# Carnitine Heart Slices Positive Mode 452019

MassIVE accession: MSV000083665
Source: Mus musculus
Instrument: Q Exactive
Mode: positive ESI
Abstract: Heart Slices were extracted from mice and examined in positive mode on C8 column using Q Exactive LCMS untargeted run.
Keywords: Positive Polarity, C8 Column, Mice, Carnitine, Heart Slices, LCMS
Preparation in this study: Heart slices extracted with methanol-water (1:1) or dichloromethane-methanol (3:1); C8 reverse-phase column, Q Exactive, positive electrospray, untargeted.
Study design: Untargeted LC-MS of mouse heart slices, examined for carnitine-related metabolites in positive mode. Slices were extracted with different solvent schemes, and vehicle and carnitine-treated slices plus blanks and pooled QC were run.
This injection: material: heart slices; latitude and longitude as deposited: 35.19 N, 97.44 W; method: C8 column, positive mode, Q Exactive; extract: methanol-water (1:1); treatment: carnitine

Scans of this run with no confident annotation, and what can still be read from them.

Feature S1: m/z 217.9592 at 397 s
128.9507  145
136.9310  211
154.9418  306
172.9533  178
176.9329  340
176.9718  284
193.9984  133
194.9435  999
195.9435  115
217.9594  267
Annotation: Reads as iron adduct ion (FeC2H7N2O5Na+). Estimated probability 0.92.

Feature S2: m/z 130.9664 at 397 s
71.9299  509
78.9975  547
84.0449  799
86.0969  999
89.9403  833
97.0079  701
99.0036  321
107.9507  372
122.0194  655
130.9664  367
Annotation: Reads as iron adduct ion (FeC2H5NO2+). A better scan would help confirm this. Estimated probability 0.95.

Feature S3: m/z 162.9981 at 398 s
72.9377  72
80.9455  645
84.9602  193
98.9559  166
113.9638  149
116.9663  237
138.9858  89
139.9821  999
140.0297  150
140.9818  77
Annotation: Reads as inorganic or metal-containing ion. Estimated probability 0.80.

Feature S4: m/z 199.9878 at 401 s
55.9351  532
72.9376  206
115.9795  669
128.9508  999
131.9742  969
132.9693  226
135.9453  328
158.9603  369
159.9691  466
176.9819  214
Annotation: Reads as inorganic or metal-containing ion. Estimated probability 0.80.

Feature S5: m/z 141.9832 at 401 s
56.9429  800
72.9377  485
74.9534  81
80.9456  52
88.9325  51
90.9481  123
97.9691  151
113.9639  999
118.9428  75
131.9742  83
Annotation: Reads as inorganic or metal-containing ion. Estimated probability 0.80.

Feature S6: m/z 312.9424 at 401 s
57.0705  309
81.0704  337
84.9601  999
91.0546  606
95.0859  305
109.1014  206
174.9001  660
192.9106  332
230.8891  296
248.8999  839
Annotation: Reads as inorganic or metal-containing ion. A better scan would help confirm this. Estimated probability 0.78.

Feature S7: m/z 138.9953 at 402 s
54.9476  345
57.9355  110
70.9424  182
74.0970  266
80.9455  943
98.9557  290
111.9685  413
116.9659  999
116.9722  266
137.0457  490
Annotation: Reads as inorganic or metal-containing ion. Estimated probability 0.80.

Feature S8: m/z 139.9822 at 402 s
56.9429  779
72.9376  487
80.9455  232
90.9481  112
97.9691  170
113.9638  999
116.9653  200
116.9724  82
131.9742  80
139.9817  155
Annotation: Reads as inorganic or metal-containing ion. Estimated probability 0.80.
